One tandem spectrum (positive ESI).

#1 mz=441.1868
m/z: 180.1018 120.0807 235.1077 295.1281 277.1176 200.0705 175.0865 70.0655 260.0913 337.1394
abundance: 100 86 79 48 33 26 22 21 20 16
Losses from the precursor: C6H10O4 to 295.1281. By mass alone: 120.0807 C8H10N+, 70.0655 C4H8N+. Commonly read as 120.0807 (phenylalanine immonium), 70.0655 (proline immonium), though other structures fit. Tentative formulas, best first: C20H29N2O9+ (100% of fragment height). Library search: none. Observed at 3.1 min.

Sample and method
Sample origin: Homo sapiens
Instrument: Q Exactive
Sample metadata: extract: 80% methanol; material: saliva; time: 12:00 h
Study: SEED - Saliva Dataset
MassIVE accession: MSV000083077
